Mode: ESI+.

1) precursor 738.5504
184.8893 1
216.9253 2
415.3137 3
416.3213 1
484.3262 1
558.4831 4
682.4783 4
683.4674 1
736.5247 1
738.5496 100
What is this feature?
Ion formula probably C40H77NNaO9+. A better scan would help confirm this. Elutes at 9.5 min.

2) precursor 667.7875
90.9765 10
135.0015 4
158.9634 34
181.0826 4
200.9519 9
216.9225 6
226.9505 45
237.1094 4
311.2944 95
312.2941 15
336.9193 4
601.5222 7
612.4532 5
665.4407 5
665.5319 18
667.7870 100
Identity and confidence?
Likely inorganic or metal-containing ion. Estimated probability 0.80. Elutes at 10.5 min.

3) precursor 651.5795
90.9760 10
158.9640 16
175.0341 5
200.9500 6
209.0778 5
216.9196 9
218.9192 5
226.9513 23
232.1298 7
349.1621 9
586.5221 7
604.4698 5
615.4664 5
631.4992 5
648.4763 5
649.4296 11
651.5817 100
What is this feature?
Likely inorganic or metal-containing ion. A better scan would help confirm this. Estimated probability 0.78. Elutes at 10.7 min.

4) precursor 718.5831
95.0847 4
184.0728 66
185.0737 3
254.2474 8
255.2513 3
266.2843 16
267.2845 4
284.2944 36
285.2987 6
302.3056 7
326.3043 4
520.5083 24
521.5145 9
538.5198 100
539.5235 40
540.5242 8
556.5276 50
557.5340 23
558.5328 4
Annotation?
Neutral losses: C6H10O5 to 556.5276, C6H12O6 to 538.5198. Elutes at 9.4 min.

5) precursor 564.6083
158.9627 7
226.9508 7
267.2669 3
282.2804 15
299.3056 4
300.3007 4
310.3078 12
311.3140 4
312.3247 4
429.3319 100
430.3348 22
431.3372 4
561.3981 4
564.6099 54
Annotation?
Likely inorganic or metal-containing ion. A better scan would help confirm this. Estimated probability 0.74. Elutes at 9.8 min.

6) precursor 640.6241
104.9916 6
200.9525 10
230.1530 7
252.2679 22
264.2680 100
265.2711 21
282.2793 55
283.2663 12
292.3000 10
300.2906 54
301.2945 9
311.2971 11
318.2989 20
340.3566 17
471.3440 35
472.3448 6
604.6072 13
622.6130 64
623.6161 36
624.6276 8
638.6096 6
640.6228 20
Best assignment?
C40H82NO4+; most likely C40H81NO4 as [M+H]+. No structure assigned. Class: Sphingolipids. Estimated probability 0.91. Elutes at 10.1 min.
Peak formulas, by exact mass: 252.2679 C17H34N+; 264.2680 C18H34N+; 282.2793 C18H36NO+; 292.3000 C20H38N+; 318.2989 C18H40NO3+; 340.3566 C22H46NO+; 622.6130 C40H80NO3+; 640.6228 C40H82NO4+ (precursor)

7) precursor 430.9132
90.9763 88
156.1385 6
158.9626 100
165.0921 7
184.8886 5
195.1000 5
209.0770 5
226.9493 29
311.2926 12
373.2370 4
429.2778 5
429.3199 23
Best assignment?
Probably not a sample metabolite as such: salt cluster ion, C6H6O12Na7+. Estimated probability 0.84. Elutes at 10.6 min.

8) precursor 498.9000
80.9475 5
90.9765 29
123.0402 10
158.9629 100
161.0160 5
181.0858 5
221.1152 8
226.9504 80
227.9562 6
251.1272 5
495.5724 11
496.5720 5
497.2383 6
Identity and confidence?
Probably not a sample metabolite as such: salt cluster ion, C7H3O10F6Na6+. Estimated probability 0.96. Elutes at 10.7 min.

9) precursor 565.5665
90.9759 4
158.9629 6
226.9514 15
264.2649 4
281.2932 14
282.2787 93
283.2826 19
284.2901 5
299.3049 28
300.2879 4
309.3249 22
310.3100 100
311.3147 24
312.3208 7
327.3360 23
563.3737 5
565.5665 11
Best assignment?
Likely N-[2-(hexadecanoylamino)ethyl]octadecanamide, CCCCCCCCCCCCCCCCCC(=O)NCCNC(=O)CCCCCCCCCCCCCCC or a close isomer (C36H72N2O2, [M+H]+). Estimated probability 0.72. Elutes at 9.5 min.
Peak formulas, by exact mass: 281.2932 C18H37N2+; 282.2787 C18H36NO+; 299.3049 C18H39N2O+; 309.3249 C20H41N2+; 310.3100 C20H40NO+; 327.3360 C20H43N2O+; 565.5665 C36H73N2O2+ (precursor)
Structure candidates for C36H72N2O2 [M+H]+, most likely first: N-[2-(hexadecanoylamino)ethyl]octadecanamide, CCCCCCCCCCCCCCCCCC(=O)NCCNC(=O)CCCCCCCCCCCCCCC, p=0.72; not listed, p=0.28

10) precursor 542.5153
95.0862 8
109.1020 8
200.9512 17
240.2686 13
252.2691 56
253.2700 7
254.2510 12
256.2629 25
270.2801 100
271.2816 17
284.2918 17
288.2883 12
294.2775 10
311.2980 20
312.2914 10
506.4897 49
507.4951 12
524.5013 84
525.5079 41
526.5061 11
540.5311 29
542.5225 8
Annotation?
Ion formula C33H68NO4+; adduct and structure open. Class: Sphingolipids. Estimated probability 1.00. Elutes at 9.9 min.
Peak formulas, by exact mass: 240.2686 C16H34N+; 252.2691 C17H34N+; 256.2629 C16H34NO+; 288.2883 C17H38NO2+; 294.2775 C19H36NO+; 506.4897 C33H64NO2+; 524.5013 C33H66NO3+

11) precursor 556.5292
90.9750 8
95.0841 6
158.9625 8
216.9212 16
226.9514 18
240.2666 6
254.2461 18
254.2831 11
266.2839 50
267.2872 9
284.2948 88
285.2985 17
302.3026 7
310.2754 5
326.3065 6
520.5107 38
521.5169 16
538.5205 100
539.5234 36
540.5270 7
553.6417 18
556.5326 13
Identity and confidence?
Probably Cer 34:0;O3, C34H69NO4, as [M+H]+. Estimated probability 0.85. Elutes at 10.2 min.
Peak formulas, by exact mass: 240.2666 C16H34N+; 254.2461 C16H32NO+; 254.2831 C17H36N+; 266.2839 C18H36N+; 284.2948 C18H38NO+; 302.3026 C18H40NO2+; 538.5205 C34H68NO3+; 556.5326 C34H70NO4+ (precursor)

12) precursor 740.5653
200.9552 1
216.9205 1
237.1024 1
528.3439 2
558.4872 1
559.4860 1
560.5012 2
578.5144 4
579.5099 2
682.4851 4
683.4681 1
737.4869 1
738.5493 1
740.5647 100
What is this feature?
Probably HexCer 34:0;O3, C40H79NO9, as [M+Na]+. This ion alone may not settle the call. Estimated probability 0.89. Elutes at 9.4 min.
Peak formulas, by exact mass: 560.5012 C34H67NNaO3+; 578.5144 C36H68NO4+; 682.4851 C36H69NNaO9+; 740.5647 C40H79NNaO9+ (precursor)

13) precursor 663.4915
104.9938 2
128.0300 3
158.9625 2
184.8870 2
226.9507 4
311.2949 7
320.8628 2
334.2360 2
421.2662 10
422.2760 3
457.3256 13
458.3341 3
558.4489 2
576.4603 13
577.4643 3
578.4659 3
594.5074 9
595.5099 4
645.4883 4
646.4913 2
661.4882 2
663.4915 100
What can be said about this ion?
Tentatively Topostin D (D640), CCCCCCCCCCCCCC(CC(=O)NCC(=O)NC(CO)C(=O)O)OC(=O)CCCCCCCCCCCC(C)C or a related isomer (C36H68N2O7, [M+Na]+). Estimated probability 0.51. Elutes at 9.9 min.
Peak formulas, by exact mass: 104.9938 C4H2NaO2+; 311.2949 C20H39O2+; 421.2662 C21H38N2NaO5+; 594.5074 C36H68NO5+
Structure candidates for C36H68N2O7 [M+Na]+, most likely first: CC(C)CCCCCCCCCCCC(=O)OC(CCCCCCCCCCC(C)C)CC(=O)NCC(=O)NC(CO)C(=O)O, p=0.30; Topostin D (D640), CCCCCCCCCCCCCC(CC(=O)NCC(=O)NC(CO)C(=O)O)OC(=O)CCCCCCCCCCCC(C)C, p=0.16; NAGlySer 15:0/16:0, CCCCCCCCCCCCCCC(=O)OC(CCCCCCCC)CCCCCCC(=O)NCC(=O)NC(CO)C(=O)O, p=0.08; CC(C)CCCCCCCCCCCC(CC(=O)NCC(=O)NC(CO)C(=O)O)OC(=O)CCCCCCCCCCC(C)C (in silico), p=0.03; not listed, p=0.43

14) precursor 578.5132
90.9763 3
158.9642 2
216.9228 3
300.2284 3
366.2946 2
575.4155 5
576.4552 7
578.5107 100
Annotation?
Ion formula C34H69NNaO4+; adduct and structure open. This ion alone may not settle the call. Elutes at 10.1 min.

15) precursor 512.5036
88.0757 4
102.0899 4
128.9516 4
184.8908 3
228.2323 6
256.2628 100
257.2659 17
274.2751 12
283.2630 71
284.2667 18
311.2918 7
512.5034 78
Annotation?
Ion formula C32H66NO3+; adduct and structure open. A better scan would help confirm this. Estimated probability 0.92. Elutes at 8.9 min.
Peak formulas, by exact mass: 228.2323 C14H30NO+; 256.2628 C16H34NO+; 283.2630 C18H35O2+; 311.2918 C20H39O2+; 512.5034 C32H66NO3+ (precursor)

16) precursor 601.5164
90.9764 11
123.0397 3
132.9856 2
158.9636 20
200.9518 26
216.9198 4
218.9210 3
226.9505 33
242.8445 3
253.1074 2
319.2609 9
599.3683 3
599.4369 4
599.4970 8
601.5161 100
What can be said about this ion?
Likely inorganic or metal-containing ion. Estimated probability 0.80. Elutes at 10.4 min.

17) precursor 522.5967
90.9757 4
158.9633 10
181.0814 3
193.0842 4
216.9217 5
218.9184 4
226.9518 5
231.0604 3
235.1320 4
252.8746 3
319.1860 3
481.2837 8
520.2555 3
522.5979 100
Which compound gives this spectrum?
Ion formula probably C36H76N+. Elutes at 10.7 min.

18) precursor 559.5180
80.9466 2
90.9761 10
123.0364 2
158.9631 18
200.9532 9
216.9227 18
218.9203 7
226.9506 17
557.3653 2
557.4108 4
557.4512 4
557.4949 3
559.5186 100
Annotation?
Likely inorganic or metal-containing ion. Estimated probability 0.80. Elutes at 10.4 min.

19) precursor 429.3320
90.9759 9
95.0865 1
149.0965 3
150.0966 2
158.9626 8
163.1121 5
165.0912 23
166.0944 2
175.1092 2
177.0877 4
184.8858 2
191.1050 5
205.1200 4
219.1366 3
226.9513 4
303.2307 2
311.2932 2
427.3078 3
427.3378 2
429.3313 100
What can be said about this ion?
Small ions: 165.0912 C10H13O2+, 163.1121 C11H15O+, 149.0965 C10H13O+. Elutes at 9.8 min.

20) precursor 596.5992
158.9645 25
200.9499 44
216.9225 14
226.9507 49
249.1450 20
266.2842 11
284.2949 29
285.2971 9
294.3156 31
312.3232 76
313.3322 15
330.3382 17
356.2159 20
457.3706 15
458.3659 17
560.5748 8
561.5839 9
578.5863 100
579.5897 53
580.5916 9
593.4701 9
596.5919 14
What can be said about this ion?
C38H78NO3+; most likely C38H77NO3 as [M+H]+. No structure assigned. Estimated probability 0.77. Elutes at 10.3 min.
Peak formulas, by exact mass: 266.2842 C18H36N+; 284.2949 C18H38NO+; 294.3156 C20H40N+; 312.3232 C20H42NO+; 560.5748 C38H74NO+; 578.5863 C38H76NO2+; 596.5919 C38H78NO3+ (precursor)

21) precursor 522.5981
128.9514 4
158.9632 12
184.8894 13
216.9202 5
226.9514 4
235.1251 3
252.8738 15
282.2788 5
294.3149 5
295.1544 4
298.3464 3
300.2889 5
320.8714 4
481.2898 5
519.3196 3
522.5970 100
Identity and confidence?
Likely inorganic or metal-containing ion. Estimated probability 0.80. Elutes at 9.9 min.

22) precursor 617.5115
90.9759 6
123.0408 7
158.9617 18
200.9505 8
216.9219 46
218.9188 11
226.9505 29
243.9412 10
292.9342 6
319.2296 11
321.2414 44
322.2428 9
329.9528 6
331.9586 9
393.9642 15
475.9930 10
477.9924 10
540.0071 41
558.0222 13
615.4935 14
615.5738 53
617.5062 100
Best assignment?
Likely inorganic or metal-containing ion. Estimated probability 0.80. Elutes at 10.7 min.

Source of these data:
Species: Mus musculus
Instrument: maXis
Method: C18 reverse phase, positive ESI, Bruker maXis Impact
Sex: female
Health: healthy
Time: day 10
Extract: 50% methanol
Treatment: Salmonella infection
Material: feces
Project: SEED - Mouse Fecal Samples
